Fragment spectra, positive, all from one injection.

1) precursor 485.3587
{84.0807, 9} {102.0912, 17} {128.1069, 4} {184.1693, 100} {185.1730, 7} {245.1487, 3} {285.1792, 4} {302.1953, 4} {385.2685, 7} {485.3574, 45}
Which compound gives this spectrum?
Tentative composition C26H49N2O6+. Estimated probability 0.50. tR 0.6 min.
Structure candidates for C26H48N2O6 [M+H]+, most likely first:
0.16 CC1(C)CC(O)CC(C)(C)N1CCOC(=O)CCC(=O)OCCN1C(C)(C)CC(O)CC1(C)C (in silico)
0.84 other
Peak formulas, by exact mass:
84.0807 = C5H10N+
102.0912 = C5H12NO+
184.1693 = C11H22NO+
385.2685 = C20H37N2O5+
485.3574 = precursor

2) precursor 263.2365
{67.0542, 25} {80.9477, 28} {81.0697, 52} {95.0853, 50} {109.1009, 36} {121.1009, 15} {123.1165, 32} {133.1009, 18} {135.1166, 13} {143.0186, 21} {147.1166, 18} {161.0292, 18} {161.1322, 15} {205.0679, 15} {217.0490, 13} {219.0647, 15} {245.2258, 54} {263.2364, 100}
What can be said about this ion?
The ion is C18H31O+. Likely class: Fatty Acyls. Estimated probability 1.00. tR 0.2 min.
Peak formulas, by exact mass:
67.0542 = C5H7+
81.0697 = C6H9+
95.0853 = C7H11+
109.1009 = C8H13+
121.1009 = C9H13+
123.1165 = C9H15+
133.1009 = C10H13+
135.1166 = C10H15+
147.1166 = C11H15+
161.1322 = C12H17+
245.2258 = C18H29+ (loss of H2O)
263.2364 = precursor

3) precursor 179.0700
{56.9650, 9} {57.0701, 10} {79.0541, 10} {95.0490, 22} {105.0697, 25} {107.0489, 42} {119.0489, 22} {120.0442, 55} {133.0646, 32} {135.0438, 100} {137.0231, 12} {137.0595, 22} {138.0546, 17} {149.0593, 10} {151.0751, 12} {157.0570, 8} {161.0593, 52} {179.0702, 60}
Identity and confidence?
Likely formula C10H10O3 ([M+H]+, ion C10H11O3+). Estimated probability 0.86. tR 0.6 min.
Peak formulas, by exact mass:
79.0541 = C6H7+
95.0490 = C6H7O+ (loss of C4H4O2)
105.0697 = C8H9+ (loss of C2H2O3)
107.0489 = C7H7O+ (loss of C3H4O2)
119.0489 = C8H7O+ (loss of C2H4O2)
133.0646 = C9H9O+ (loss of CH2O2)
135.0438 = C8H7O2+ (loss of C2H4O)
137.0231 = C7H5O3+ (loss of C3H6)
137.0595 = C8H9O2+ (loss of C2H2O)
149.0593 = C9H9O2+ (loss of CH2O)
151.0751 = C9H11O2+ (loss of CO)
161.0593 = C10H9O2+ (loss of H2O)
179.0702 = precursor

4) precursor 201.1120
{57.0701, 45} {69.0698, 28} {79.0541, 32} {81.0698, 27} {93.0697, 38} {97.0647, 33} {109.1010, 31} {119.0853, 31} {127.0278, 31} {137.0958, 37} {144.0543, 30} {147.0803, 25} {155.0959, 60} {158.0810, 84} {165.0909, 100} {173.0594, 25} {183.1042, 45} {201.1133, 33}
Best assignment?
Precursor loses 2 H2O to 165.0909, 3 H2O to 147.0803, CH2O2 + H2O to 137.0958, C5H8O4 to 69.0698. By mass alone: 158.0810 C7H12NO3+, 137.0958 C9H13O+, 109.1010 C8H13+, 97.0647 C6H9O+, 93.0697 C7H9+, 81.0698 C6H9+, 79.0541 C6H7+, 69.0698 C5H9+, 57.0701 C4H9+. Formula: undetermined. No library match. tR 0.2 min.

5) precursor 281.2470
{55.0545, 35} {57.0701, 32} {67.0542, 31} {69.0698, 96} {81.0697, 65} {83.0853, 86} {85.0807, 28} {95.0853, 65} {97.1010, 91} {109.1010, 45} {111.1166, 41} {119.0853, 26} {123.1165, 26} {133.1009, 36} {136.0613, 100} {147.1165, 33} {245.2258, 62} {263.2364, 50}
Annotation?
Precursor loses H2O to 263.2364, 2 H2O to 245.2258. By mass alone: 123.1165 C9H15+, 111.1166 C8H15+, 109.1010 C8H13+, 97.1010 C7H13+, 95.0853 C7H11+, 83.0853 C6H11+, 81.0697 C6H9+, 69.0698 C5H9+, 67.0542 C5H7+, 57.0701 C4H9+, 55.0545 C4H7+. Formula: undetermined. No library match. tR 0.5 min.

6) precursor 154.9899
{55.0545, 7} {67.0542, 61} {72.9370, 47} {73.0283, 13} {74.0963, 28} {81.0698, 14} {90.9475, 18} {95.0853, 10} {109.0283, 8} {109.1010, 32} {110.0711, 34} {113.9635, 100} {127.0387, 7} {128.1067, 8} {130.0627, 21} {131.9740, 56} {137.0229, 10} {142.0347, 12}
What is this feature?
Likely iron adduct ion: FeC4H7N2O+. Estimated probability 0.95. tR 0.2 min.

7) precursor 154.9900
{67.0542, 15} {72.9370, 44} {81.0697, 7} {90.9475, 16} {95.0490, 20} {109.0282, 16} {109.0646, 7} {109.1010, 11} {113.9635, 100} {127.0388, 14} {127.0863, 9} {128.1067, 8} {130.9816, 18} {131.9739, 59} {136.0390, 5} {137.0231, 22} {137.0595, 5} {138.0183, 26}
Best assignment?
Likely iron adduct ion: FeC4H7N2O+. Estimated probability 0.92. tR 0.6 min.

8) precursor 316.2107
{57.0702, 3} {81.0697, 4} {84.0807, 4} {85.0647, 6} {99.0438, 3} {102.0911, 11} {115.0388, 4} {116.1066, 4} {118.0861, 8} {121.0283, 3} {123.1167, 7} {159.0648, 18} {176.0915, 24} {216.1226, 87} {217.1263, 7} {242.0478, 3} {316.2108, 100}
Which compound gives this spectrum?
[M+H]+ of C16H29NO5; best candidate, uncertain: COC(=O)CCC(=O)OCCN1C(C)(C)CC(O)CC1(C)C. Estimated probability 0.64. tR 0.5 min.
Structure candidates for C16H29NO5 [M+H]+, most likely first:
0.64 COC(=O)CCC(=O)OCCN1C(C)(C)CC(O)CC1(C)C
0.06 C=C(CC(=O)OC)OOCCN1C(C)(C)CC(O)CC1(C)C
0.03 COC(=O)CCC(=O)OCCN1C(C)(C)CCC(O)C1(C)C
0.27 other
Peak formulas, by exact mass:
81.0697 = C6H9+
84.0807 = C5H10N+
85.0647 = C5H9O+
102.0911 = C5H12NO+
115.0388 = C5H7O3+
116.1066 = C6H14NO+
118.0861 = C5H12NO2+
123.1167 = C9H15+
159.0648 = C7H11O4+
176.0915 = C7H14NO4+
216.1226 = C10H18NO4+
316.2108 = precursor

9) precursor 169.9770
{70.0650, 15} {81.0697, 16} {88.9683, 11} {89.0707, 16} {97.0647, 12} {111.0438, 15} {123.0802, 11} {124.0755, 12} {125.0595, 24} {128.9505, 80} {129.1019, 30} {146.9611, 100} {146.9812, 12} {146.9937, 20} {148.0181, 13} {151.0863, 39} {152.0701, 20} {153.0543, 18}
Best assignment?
Likely iron adduct ion: FeC4H6N2O2+. A better scan would help confirm this. Estimated probability 0.93. tR 0.5 min.

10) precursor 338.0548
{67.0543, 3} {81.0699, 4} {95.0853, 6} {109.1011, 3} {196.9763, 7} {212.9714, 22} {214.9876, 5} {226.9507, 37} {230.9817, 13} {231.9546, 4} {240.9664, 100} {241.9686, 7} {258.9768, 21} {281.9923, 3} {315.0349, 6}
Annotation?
Reads as inorganic or metal-containing ion. Estimated probability 0.80. tR 0.5 min.

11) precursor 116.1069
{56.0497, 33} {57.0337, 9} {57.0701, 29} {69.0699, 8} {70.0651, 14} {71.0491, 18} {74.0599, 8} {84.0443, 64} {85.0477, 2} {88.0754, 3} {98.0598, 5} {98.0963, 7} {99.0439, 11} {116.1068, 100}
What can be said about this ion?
The ion is C6H14NO+. Possibly formed in the source. Estimated probability 1.00. tR 0.4 min.
Peak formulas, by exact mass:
56.0497 = C3H6N+ (loss of C3H8O)
57.0337 = C3H5O+ (loss of C3H9N)
57.0701 = C4H9+ (loss of C2H5NO)
69.0699 = C5H9+ (loss of CH5NO)
70.0651 = C4H8N+ (loss of C2H6O)
71.0491 = C4H7O+ (loss of C2H7N)
74.0599 = C3H8NO+ (loss of C3H6)
88.0754 = C4H10NO+ (loss of C2H4)
98.0963 = C6H12N+ (loss of H2O)
116.1068 = precursor

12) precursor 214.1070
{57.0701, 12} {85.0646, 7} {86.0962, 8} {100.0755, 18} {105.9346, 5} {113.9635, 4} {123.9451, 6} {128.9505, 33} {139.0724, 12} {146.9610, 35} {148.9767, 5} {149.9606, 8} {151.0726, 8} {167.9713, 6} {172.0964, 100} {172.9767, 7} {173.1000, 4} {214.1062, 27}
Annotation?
Likely formula C10H15NO4 ([M+H]+, ion C10H16NO4+). Estimated probability 0.74. tR 0.4 min.
Peak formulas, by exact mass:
57.0701 = C4H9+
85.0646 = C5H9O+
86.0962 = C5H12N+
100.0755 = C5H10NO+
172.0964 = C8H14NO3+ (loss of C2H2O)
214.1062 = precursor

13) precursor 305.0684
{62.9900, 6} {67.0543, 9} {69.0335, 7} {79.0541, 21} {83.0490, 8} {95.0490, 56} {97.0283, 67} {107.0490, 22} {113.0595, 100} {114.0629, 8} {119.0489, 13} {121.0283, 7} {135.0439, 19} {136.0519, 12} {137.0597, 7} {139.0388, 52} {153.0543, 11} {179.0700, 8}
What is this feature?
Likely formula C12H16O7S ([M+H]+, ion C12H17O7S+). This ion alone may not settle the call. Estimated probability 0.75. tR 0.6 min.
Peak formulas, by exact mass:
62.9900 = CH3OS+
67.0543 = C5H7+
69.0335 = C4H5O+
79.0541 = C6H7+
83.0490 = C5H7O+
95.0490 = C6H7O+
97.0283 = C5H5O2+
107.0490 = C7H7O+
113.0595 = C6H9O2+
119.0489 = C8H7O+
121.0283 = C7H5O2+
135.0439 = C8H7O2+
136.0519 = C8H8O2+•
137.0597 = C8H9O2+
139.0388 = C7H7O3+
153.0543 = C8H9O3+
179.0700 = C10H11O3+

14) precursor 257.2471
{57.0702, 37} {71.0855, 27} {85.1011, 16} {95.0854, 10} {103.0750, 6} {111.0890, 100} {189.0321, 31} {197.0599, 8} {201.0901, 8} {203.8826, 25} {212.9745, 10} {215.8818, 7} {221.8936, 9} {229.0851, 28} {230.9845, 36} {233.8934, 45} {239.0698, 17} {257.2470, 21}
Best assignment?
Tentative composition C16H33O2+. Some main peaks are unassigned, so the spectrum may be mixed. tR 0.2 min.

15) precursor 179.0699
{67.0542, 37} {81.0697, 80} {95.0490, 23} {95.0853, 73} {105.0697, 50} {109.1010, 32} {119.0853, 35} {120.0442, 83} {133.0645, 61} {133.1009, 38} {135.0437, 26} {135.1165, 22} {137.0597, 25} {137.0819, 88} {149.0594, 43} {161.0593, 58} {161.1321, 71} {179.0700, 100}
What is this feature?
The ion is C10H11O3+. Estimated probability 1.00. tR 0.1 min.
Peak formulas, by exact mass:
67.0542 = C5H7+
81.0697 = C6H9+ (loss of C4H2O3)
95.0490 = C6H7O+ (loss of C4H4O2)
95.0853 = C7H11+ (loss of C3O3)
105.0697 = C8H9+ (loss of C2H2O3)
133.0645 = C9H9O+ (loss of CH2O2)
135.0437 = C8H7O2+ (loss of C2H4O)
137.0597 = C8H9O2+ (loss of C2H2O)
149.0594 = C9H9O2+ (loss of CH2O)
161.0593 = C10H9O2+ (loss of H2O)
179.0700 = precursor

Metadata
Organism: Alternaria
Acquired on: Q Exactive
Method: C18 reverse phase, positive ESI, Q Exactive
Extract: ethyl acetate
Material: fungal culture extract
Time: 3 weeks
Dataset: Chemical and Genetic Fungal Diversity
Keywords: LCMS, ALTERNARIA
